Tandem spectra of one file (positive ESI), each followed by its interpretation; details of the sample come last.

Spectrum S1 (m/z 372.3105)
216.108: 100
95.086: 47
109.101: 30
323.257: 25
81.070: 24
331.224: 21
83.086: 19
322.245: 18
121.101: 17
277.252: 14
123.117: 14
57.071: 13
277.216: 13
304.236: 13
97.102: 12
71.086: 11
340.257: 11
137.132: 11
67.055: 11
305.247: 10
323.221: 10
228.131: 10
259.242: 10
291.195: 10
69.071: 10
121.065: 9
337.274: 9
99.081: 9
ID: C21H42NO4+; most likely C21H38O4 as [M+NH4]+. No structure assigned. Confidence 0.92. Observed at 635 s.
Peak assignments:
  57.071: C4H9+
  67.055: C5H7+
  69.071: C5H9+
  71.086: C5H11+
  81.070: C6H9+
  83.086: C6H11+
  95.086: C7H11+
  97.102: C7H13+
  99.081: C6H11O+
  109.101: C8H13+
  121.065: C8H9O+
  121.101: C9H13+
  123.117: C9H15+
  137.132: C10H17+
  259.242: C19H31+
  277.216: C18H29O2+
  277.252: C19H33O+
  305.247: C20H33O2+
  337.274: C21H37O3+

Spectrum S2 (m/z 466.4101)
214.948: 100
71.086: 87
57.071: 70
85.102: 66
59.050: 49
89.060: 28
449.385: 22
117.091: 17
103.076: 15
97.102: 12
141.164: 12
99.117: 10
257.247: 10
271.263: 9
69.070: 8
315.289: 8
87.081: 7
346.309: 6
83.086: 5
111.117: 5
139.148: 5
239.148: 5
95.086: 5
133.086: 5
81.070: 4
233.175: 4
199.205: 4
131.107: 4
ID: Composition C25H56NO6+; not identified further. Likely class: Organooxygen compounds. Confidence 0.97. Observed at 699 s.
Peak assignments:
  57.071: C4H9+
  59.050: C3H7O+
  69.070: C5H9+
  71.086: C5H11+
  81.070: C6H9+
  83.086: C6H11+
  85.102: C6H13+
  87.081: C5H11O+
  95.086: C7H11+
  97.102: C7H13+
  99.117: C7H15+
  103.076: C5H11O2+
  111.117: C8H15+
  117.091: C6H13O2+
  131.107: C7H15O2+
  139.148: C10H19+
  141.164: C10H21+
  199.205: C13H27O+
  233.175: C12H25O4+
  449.385: C25H53O6+

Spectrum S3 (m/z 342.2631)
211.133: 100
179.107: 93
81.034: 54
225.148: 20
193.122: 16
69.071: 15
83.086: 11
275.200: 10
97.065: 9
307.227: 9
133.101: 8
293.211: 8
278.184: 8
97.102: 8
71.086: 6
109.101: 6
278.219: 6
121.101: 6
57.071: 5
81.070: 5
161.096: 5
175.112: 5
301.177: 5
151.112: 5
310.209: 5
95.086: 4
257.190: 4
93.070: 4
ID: Tentatively the lipid FA 18:3;O2 methyl ester (C19H32O4, [M+NH4]+). Confidence 0.67. Observed at 618 s.
Peak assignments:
  57.071: C4H9+
  69.071: C5H9+
  71.086: C5H11+
  81.034: C5H5O+
  81.070: C6H9+
  83.086: C6H11+
  93.070: C7H9+
  95.086: C7H11+
  97.065: C6H9O+
  97.102: C7H13+
  109.101: C8H13+
  121.101: C9H13+
  133.101: C10H13+
  151.112: C10H15O+
  161.096: C11H13O+
  175.112: C12H15O+
  179.107: C11H15O2+
  211.133: C12H19O3+
  225.148: C13H21O3+
  257.190: C18H25O+
  275.200: C18H27O2+
  293.211: C18H29O3+
  307.227: C19H31O3+

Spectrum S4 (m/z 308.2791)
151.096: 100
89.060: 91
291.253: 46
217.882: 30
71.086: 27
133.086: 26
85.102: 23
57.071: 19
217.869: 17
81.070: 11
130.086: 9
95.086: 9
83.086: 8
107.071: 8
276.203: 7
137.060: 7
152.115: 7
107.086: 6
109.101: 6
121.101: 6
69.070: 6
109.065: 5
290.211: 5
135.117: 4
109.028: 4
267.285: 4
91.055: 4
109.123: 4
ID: Tentatively 2-[2-(2-decoxyethoxy)ethoxy]ethanol, CCCCCCCCCCOCCOCCOCCO or a related isomer (C16H34O4, [M+NH4]+). Likely class: Organooxygen compounds. Confidence 0.51. Observed at 606 s.
Ranked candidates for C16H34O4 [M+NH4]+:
  2-[2-(2-decoxyethoxy)ethoxy]ethanol, CCCCCCCCCCOCCOCCOCCO (0.51)
  2-[2-[2-(8-methylnonoxy)ethoxy]ethoxy]ethanol, CC(C)CCCCCCCOCCOCCOCCO (0.11)
  not listed (0.38)
Peak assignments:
  57.071: C4H9+
  69.070: C5H9+
  71.086: C5H11+
  81.070: C6H9+
  83.086: C6H11+
  85.102: C6H13+
  95.086: C7H11+
  107.071: C4H11O3+
  107.086: C8H11+
  109.065: C7H9O+
  109.101: C8H13+
  121.101: C9H13+
  135.117: C10H15+
  151.096: C6H15O4+
  291.253: C16H35O4+

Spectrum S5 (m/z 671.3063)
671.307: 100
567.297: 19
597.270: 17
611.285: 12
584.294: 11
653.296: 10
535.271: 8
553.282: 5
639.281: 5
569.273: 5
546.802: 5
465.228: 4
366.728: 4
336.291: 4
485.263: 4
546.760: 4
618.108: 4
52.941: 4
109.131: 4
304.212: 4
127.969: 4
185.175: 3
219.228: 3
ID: Neutral losses: H2O to 653.296, CH4O to 639.281, C2H4O2 to 611.285. Ranked ion formulas (unconfirmed): C35H42F3N4O6+, score 0.81. If right, neutral C35H41F3N4O6, [M+H]+. If C35H42F3N4O6+: fragment formulas: 653.296 C35H40F3N4O5+, 639.281 C34H38F3N4O5+, 611.285 C33H38F3N4O4+, 304.212 C15H30NO5+. Observed at 693 s.

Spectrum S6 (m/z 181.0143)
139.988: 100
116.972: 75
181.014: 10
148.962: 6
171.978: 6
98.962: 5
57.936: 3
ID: Reads as inorganic or metal-containing ion. Confidence 0.80. Observed at 658 s.

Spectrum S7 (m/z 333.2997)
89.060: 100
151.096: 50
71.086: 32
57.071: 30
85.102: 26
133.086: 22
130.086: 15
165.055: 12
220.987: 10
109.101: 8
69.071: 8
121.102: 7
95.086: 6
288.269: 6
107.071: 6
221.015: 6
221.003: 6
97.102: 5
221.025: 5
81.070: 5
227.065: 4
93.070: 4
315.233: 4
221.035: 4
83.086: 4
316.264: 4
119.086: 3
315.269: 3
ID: Tentatively 2-[2-(2-tridecoxyethoxy)ethoxy]ethanol, CCCCCCCCCCCCCOCCOCCOCCO or a related isomer (C19H40O4, [M+H]+). Confidence 0.60. Observed at 675 s.
Ranked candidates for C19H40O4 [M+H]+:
  2-[2-(2-tridecoxyethoxy)ethoxy]ethanol, CCCCCCCCCCCCCOCCOCCOCCO (0.60)
  2-[2-[2-(11-methyldodecoxy)ethoxy]ethoxy]ethanol, CC(C)CCCCCCCCCCOCCOCCOCCO (0.04)
  not listed (0.36)
Peak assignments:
  57.071: C4H9+
  69.071: C5H9+
  71.086: C5H11+
  81.070: C6H9+
  83.086: C6H11+
  85.102: C6H13+
  93.070: C7H9+
  95.086: C7H11+
  97.102: C7H13+
  107.071: C4H11O3+
  109.101: C8H13+
  121.102: C9H13+
  151.096: C6H15O4+

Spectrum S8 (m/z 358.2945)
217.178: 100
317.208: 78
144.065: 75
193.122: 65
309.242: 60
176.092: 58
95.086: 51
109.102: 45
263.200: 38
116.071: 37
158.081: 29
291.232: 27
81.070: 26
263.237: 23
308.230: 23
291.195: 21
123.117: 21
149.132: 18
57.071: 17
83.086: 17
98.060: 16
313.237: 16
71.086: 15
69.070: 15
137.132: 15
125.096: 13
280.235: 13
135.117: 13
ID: Best ion formula, uncertain: C20H40NO4+. Confidence 0.60. Observed at 616 s.
Peak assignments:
  57.071: C4H9+
  69.070: C5H9+
  71.086: C5H11+
  81.070: C6H9+
  83.086: C6H11+
  95.086: C7H11+
  98.060: C5H8NO+
  109.102: C8H13+
  116.071: C5H10NO2+
  123.117: C9H15+
  125.096: C8H13O+
  135.117: C10H15+
  137.132: C10H17+
  144.065: C6H10NO3+
  149.132: C11H17+
  158.081: C7H12NO3+
  176.092: C7H14NO4+
  193.122: C12H17O2+
  263.200: C17H27O2+
  263.237: C18H31O+
  291.232: C19H31O2+
  309.242: C19H33O3+
  313.237: C18H33O4+

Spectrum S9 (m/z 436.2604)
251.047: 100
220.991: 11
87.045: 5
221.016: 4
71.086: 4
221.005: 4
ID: Best ion formula, uncertain: C24H39NO4P+. Confidence 0.60. Observed at 672 s.
Ranked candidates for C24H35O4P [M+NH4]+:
  dodecyl diphenyl phosphate, CCCCCCCCCCCCOP(=O)(Oc1ccccc1)Oc1ccccc1 (0.36)
  not listed (0.64)
Peak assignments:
  251.047: C12H12O4P+

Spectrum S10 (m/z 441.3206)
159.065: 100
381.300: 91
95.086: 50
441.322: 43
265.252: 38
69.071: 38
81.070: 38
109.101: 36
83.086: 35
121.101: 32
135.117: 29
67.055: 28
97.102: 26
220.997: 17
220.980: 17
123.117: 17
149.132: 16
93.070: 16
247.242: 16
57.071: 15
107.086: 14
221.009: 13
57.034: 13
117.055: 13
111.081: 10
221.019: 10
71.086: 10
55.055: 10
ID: C25H45O6+; most likely C25H44O6 as [M+H]+. No structure assigned. Likely class: Glycerolipids. Confidence 0.96. Observed at 673 s.
Peak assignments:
  55.055: C4H7+
  57.034: C3H5O+
  57.071: C4H9+
  67.055: C5H7+
  69.071: C5H9+
  71.086: C5H11+
  81.070: C6H9+
  83.086: C6H11+
  93.070: C7H9+
  95.086: C7H11+
  97.102: C7H13+
  107.086: C8H11+
  109.101: C8H13+
  111.081: C7H11O+
  117.055: C5H9O3+
  121.101: C9H13+
  123.117: C9H15+
  135.117: C10H15+
  149.132: C11H17+
  159.065: C7H11O4+
  247.242: C18H31+
  265.252: C18H33O+
  381.300: C23H41O4+
  441.322: precursor

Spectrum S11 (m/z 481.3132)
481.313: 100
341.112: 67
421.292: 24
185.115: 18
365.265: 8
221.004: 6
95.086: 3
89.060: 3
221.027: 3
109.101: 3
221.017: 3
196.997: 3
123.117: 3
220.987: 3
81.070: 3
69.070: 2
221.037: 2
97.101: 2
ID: C25H46NaO7+; most likely C25H46O7 as [M+Na]+. No structure assigned. Observed at 674 s.

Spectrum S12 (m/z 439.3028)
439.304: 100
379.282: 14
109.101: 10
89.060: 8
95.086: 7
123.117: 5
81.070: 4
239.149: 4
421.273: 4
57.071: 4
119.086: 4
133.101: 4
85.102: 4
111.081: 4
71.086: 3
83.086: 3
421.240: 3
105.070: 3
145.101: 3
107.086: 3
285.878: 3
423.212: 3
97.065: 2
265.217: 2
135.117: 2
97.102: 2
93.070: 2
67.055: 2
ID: Best ion formula, uncertain: C25H43O6+. This scan alone may not settle the call. Confidence 0.60. Observed at 655 s.
Peak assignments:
  57.071: C4H9+
  67.055: C5H7+
  71.086: C5H11+
  81.070: C6H9+
  83.086: C6H11+
  85.102: C6H13+
  93.070: C7H9+
  95.086: C7H11+
  97.065: C6H9O+
  97.102: C7H13+
  105.070: C8H9+
  107.086: C8H11+
  109.101: C8H13+
  111.081: C7H11O+
  119.086: C9H11+
  123.117: C9H15+
  133.101: C10H13+
  135.117: C10H15+
  145.101: C11H13+
  239.149: C10H23O6+
  265.217: C17H29O2+
  439.304: precursor

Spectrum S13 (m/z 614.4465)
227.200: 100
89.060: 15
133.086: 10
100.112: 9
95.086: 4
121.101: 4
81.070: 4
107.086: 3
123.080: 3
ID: [M+NH4]+ of C30H60O11; probably CCCCCCCCCCCC(=O)OCCOCCOCCOCCOCCOCCOCCOCCOCCO or a near isomer. Confidence 0.70. Observed at 624 s.
Ranked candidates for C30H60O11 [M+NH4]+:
  CCCCCCCCCCCC(=O)OCCOCCOCCOCCOCCOCCOCCOCCOCCO (0.70)
  not listed (0.30)
Peak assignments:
  89.060: C4H9O2+
  133.086: C6H13O3+
  227.200: C14H27O2+

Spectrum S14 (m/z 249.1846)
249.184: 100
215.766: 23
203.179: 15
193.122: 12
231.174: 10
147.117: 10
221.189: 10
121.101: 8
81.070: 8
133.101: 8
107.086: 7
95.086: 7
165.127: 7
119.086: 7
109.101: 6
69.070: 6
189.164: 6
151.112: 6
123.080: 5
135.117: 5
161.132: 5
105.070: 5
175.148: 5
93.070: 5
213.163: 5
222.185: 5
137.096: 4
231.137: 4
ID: Composition C16H25O2+; not identified further. Confidence 1.00. Observed at 601 s.
Peak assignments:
  69.070: C5H9+
  81.070: C6H9+
  93.070: C7H9+
  95.086: C7H11+
  105.070: C8H9+
  107.086: C8H11+
  109.101: C8H13+
  119.086: C9H11+
  121.101: C9H13+
  123.080: C8H11O+
  133.101: C10H13+
  135.117: C10H15+
  137.096: C9H13O+
  147.117: C11H15+
  151.112: C10H15O+
  161.132: C12H17+
  165.127: C11H17O+
  175.148: C13H19+
  189.164: C14H21+
  193.122: C12H17O2+
  203.179: C15H23+
  213.163: C16H21+
  221.189: C15H25O+
  231.174: C16H23O+
  249.184: precursor

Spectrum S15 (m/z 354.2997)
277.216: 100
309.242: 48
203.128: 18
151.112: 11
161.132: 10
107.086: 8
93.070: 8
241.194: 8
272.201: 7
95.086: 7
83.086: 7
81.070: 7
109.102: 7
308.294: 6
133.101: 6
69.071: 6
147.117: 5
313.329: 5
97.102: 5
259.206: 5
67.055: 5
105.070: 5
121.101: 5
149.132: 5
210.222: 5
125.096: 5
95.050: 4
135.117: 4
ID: Tentatively the lipid FA 21:3;O (C21H36O3, [M+NH4]+). Confidence 0.60. Observed at 656 s.
Peak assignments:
  67.055: C5H7+
  69.071: C5H9+
  81.070: C6H9+
  83.086: C6H11+
  93.070: C7H9+
  95.050: C6H7O+
  95.086: C7H11+
  97.102: C7H13+
  105.070: C8H9+
  107.086: C8H11+
  109.102: C8H13+
  121.101: C9H13+
  125.096: C8H13O+
  133.101: C10H13+
  135.117: C10H15+
  147.117: C11H15+
  149.132: C11H17+
  151.112: C10H15O+
  161.132: C12H17+
  210.222: C14H28N+
  259.206: C18H27O+
  277.216: C18H29O2+
  308.294: C20H38NO+
  309.242: C19H33O3+

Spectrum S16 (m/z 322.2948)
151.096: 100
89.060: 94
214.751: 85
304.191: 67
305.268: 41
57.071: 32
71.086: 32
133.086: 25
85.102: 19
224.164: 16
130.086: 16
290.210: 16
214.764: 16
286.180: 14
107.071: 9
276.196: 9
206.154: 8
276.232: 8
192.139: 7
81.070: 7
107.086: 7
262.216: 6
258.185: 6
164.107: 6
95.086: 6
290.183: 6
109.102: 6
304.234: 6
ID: C17H40NO4+; most likely C17H36O4 as [M+NH4]+. No structure assigned. Likely class: Organooxygen compounds. This scan alone may not settle the call. Confidence 0.92. Observed at 633 s.
Ranked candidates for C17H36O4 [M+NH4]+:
  2-[2-(2-undecoxyethoxy)ethoxy]ethanol, CCCCCCCCCCCOCCOCCOCCO (0.47)
  2-[2-[2-(8-methyldecoxy)ethoxy]ethoxy]ethanol, CCC(C)CCCCCCCOCCOCCOCCO (0.03)
  2-[2-[2-(9-methyldecoxy)ethoxy]ethoxy]ethanol, CC(C)CCCCCCCCOCCOCCOCCO (0.03)
  not listed (0.47)
Peak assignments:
  57.071: C4H9+
  71.086: C5H11+
  81.070: C6H9+
  85.102: C6H13+
  95.086: C7H11+
  107.071: C4H11O3+
  107.086: C8H11+
  109.102: C8H13+
  151.096: C6H15O4+
  305.268: C17H37O4+

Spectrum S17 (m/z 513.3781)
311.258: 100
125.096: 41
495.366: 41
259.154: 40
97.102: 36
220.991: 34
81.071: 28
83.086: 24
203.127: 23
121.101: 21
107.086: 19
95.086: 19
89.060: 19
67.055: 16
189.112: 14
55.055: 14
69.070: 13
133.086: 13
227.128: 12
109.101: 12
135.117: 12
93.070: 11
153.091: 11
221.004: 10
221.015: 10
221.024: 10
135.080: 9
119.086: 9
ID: C29H53O7+; most likely C29H52O7 as [M+H]+. No structure assigned. Likely class: Glycerolipids. Confidence 0.90. Observed at 667 s.
Peak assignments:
  55.055: C4H7+
  67.055: C5H7+
  69.070: C5H9+
  81.071: C6H9+
  83.086: C6H11+
  93.070: C7H9+
  95.086: C7H11+
  97.102: C7H13+
  107.086: C8H11+
  109.101: C8H13+
  119.086: C9H11+
  121.101: C9H13+
  125.096: C8H13O+
  135.080: C9H11O+
  135.117: C10H15+
  153.091: C9H13O2+
  189.112: C9H17O4+
  203.127: C10H19O4+
  227.128: C12H19O4+
  259.154: C13H23O5+
  311.258: C19H35O3+

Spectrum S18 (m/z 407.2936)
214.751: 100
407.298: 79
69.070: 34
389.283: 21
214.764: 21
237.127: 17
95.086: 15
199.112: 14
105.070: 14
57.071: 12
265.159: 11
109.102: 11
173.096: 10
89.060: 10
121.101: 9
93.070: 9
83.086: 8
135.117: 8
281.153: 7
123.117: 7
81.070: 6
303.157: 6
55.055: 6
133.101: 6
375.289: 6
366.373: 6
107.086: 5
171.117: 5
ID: By mass alone: 171.117 C13H15+, 135.117 C10H15+, 133.101 C10H13+, 123.117 C9H15+, 121.101 C9H13+, 109.102 C8H13+, 107.086 C8H11+, 105.070 C8H9+, 95.086 C7H11+, 93.070 C7H9+, 89.060 C4H9O2+, 83.086 C6H11+, 81.070 C6H9+, 69.070 C5H9+, 57.071 C4H9+, 55.055 C4H7+. Observed at 676 s.

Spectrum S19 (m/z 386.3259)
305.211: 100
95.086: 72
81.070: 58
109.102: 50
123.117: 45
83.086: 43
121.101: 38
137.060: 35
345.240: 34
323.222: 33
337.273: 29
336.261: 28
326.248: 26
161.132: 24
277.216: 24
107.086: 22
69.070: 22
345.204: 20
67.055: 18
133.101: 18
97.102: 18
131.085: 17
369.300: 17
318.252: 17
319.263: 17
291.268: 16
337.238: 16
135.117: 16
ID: Best ion formula, uncertain: C22H44NO4+. Confidence 0.58. Observed at 649 s.
Peak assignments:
  67.055: C5H7+
  69.070: C5H9+
  81.070: C6H9+
  83.086: C6H11+
  95.086: C7H11+
  97.102: C7H13+
  107.086: C8H11+
  109.102: C8H13+
  121.101: C9H13+
  123.117: C9H15+
  131.085: C10H11+
  133.101: C10H13+
  135.117: C10H15+
  137.060: C8H9O2+
  161.132: C12H17+
  291.268: C20H35O+
  319.263: C21H35O2+
  337.273: C21H37O3+
  369.300: C22H41O4+

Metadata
Source given for the study: environmental samples
Run details: method: laboratory 8; material: algae extract 45% in marine DOM; extract: PPL solid-phase extraction
Study: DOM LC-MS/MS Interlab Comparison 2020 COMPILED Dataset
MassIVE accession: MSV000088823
